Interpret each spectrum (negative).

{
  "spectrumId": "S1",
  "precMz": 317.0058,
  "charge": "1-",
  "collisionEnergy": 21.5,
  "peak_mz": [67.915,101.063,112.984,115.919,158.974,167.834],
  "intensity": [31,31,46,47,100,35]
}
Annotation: Likely inorganic or metal-containing ion. RT 25.5 min.

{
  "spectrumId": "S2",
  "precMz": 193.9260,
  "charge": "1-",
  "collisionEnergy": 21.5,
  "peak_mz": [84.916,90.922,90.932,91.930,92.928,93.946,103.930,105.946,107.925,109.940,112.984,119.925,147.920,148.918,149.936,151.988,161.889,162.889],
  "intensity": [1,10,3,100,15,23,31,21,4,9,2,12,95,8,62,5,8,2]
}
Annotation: Likely inorganic or metal-containing ion. RT 25.5 min.

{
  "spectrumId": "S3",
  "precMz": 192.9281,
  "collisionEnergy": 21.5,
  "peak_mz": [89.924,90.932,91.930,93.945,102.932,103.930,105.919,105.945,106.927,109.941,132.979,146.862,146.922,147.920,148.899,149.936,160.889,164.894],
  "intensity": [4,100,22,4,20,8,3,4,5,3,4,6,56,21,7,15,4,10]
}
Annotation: Likely inorganic or metal-containing ion. RT 25.5 min.

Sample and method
Sample origin: Solanum lycopersicum
Mass spectrometer: Thermo Q Exactive Plus Orbitrap
Preparation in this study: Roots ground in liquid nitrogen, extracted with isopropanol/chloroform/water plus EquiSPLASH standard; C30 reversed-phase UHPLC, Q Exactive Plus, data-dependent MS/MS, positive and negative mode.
Run details: treatment: hypoxia (48 h waterlogging); strain: Moneymaker; material: roots; extract: isopropanol/chloroform/methanol lipid extraction; method: C30 reversed phase, negative mode
Dataset: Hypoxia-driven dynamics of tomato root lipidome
